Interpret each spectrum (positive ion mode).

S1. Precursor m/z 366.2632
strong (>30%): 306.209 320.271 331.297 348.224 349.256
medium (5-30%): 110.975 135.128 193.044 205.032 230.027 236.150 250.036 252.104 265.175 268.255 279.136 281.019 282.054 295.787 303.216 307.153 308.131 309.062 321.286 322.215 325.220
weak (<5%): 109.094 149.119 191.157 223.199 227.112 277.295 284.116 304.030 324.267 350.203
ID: Best ion formula, uncertain: C21H36NO4+. Some main peaks are unassigned, so the spectrum may be mixed. Eluted at 32.3 min.

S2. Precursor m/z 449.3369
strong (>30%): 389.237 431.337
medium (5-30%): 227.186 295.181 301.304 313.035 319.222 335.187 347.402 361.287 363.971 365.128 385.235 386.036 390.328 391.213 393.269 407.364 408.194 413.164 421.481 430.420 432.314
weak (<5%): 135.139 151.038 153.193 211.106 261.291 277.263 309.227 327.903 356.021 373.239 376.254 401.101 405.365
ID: Best ion formula, uncertain: C26H45N2O4+. A better scan would help confirm this. Some main peaks are unassigned, so the spectrum may be mixed. Eluted at 33.5 min.

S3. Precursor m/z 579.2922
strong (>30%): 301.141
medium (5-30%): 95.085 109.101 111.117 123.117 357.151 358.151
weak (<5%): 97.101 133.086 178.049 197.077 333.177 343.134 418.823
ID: Best ion formula, uncertain: C32H44NaO8+. Eluted at 32.4 min.
Fragment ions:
  95.085 = C7H11+
  97.101 = C7H13+
  109.101 = C8H13+
  111.117 = C8H15+
  123.117 = C9H15+
  301.141 = C16H22NaO4+
  357.151 = C15H26NaO8+

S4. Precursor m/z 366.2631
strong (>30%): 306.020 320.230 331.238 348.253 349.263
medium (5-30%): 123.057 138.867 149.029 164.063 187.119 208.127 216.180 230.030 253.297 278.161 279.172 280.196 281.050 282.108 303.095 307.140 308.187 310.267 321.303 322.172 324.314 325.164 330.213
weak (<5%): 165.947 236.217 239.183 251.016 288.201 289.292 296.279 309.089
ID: Likely formula C21H35NO4 ([M+H]+, ion C21H36NO4+). Some main peaks are unassigned, so the spectrum may be mixed. Eluted at 33.4 min.

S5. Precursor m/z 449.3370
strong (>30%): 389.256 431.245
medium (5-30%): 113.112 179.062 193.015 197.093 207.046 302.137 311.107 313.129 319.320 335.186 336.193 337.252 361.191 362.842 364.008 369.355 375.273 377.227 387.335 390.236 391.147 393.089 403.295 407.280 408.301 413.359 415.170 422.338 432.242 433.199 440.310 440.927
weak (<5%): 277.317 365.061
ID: Best ion formula, uncertain: C26H45N2O4+. A better scan would help confirm this. Some main peaks are unassigned, so the spectrum may be mixed. Eluted at 32.3 min.

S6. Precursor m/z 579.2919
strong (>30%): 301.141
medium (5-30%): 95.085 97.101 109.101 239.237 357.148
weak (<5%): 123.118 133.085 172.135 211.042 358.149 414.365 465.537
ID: Best ion formula, uncertain: C32H44NaO8+. Eluted at 33.3 min.
Fragment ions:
  95.085 = C7H11+
  97.101 = C7H13+
  109.101 = C8H13+
  239.237 = C16H31O+
  301.141 = C16H22NaO4+

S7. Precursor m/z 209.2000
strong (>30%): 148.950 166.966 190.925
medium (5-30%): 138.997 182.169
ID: Reads as siloxane background ion. A better scan would help confirm this. Eluted at 32.8 min.

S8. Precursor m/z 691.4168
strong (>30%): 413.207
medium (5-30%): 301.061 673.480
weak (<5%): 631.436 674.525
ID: Best ion formula, uncertain: C40H60NaO8+. A better scan would help confirm this. Eluted at 33.3 min.

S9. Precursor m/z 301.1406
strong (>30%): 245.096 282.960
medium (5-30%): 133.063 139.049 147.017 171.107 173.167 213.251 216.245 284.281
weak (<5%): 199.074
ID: Best ion formula, uncertain: C16H22NaO4+. A better scan would help confirm this. Some main peaks are unassigned, so the spectrum may be mixed. Eluted at 33.2 min.

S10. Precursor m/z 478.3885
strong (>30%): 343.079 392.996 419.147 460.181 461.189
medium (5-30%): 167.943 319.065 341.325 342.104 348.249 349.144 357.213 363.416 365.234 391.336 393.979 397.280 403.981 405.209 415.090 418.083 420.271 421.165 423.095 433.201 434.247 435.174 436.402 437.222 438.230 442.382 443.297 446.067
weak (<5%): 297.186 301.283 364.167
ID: Best ion formula, uncertain: C29H52NO4+. Some main peaks are unassigned, so the spectrum may be mixed. Eluted at 32.4 min.

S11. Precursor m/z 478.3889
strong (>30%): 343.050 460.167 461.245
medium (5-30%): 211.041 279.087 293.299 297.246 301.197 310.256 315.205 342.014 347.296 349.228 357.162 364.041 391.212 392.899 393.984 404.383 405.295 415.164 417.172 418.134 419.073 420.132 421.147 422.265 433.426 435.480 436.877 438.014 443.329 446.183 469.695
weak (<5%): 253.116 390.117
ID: Best ion formula, uncertain: C29H52NO4+. A better scan would help confirm this. Some main peaks are unassigned, so the spectrum may be mixed. Eluted at 33.0 min.

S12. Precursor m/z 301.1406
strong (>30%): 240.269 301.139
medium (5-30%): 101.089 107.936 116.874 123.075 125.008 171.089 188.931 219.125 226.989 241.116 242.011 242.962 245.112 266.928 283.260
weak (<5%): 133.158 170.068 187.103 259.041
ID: Best ion formula, uncertain: C16H22NaO4+. A better scan would help confirm this. Some main peaks are unassigned, so the spectrum may be mixed. Eluted at 32.9 min.

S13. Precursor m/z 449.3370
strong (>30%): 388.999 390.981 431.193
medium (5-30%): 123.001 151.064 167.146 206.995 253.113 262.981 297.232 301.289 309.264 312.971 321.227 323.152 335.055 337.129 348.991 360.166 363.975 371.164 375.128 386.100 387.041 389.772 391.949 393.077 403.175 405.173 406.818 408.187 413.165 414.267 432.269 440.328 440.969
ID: Best ion formula, uncertain: C26H45N2O4+. A better scan would help confirm this. Some main peaks are unassigned, so the spectrum may be mixed. Eluted at 32.7 min.

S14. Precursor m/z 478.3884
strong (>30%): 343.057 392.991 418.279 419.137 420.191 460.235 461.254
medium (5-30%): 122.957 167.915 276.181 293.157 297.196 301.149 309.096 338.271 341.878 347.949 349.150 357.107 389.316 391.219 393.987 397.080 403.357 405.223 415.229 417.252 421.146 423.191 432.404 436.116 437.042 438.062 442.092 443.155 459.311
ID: Best ion formula, uncertain: C29H52NO4+. Some main peaks are unassigned, so the spectrum may be mixed. Eluted at 33.4 min.

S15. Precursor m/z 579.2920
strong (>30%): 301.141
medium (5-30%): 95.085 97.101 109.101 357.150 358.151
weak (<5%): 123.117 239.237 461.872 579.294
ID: Best ion formula, uncertain: C32H44NaO8+. Eluted at 32.7 min.
Fragment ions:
  95.085 = C7H11+
  97.101 = C7H13+
  109.101 = C8H13+
  123.117 = C9H15+
  239.237 = C16H31O+
  301.141 = C16H22NaO4+
  579.294 = C32H44NaO8+ (precursor)

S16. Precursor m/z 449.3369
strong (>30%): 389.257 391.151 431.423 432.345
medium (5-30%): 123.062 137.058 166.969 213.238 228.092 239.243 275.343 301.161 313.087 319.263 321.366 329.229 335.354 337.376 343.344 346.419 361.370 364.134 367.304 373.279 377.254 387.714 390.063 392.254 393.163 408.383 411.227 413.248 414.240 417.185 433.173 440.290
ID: Best ion formula, uncertain: C26H45N2O4+. Some main peaks are unassigned, so the spectrum may be mixed. Eluted at 33.1 min.

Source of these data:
Sample origin: Homo sapiens
Acquired on: LTQ Velos ETD
Study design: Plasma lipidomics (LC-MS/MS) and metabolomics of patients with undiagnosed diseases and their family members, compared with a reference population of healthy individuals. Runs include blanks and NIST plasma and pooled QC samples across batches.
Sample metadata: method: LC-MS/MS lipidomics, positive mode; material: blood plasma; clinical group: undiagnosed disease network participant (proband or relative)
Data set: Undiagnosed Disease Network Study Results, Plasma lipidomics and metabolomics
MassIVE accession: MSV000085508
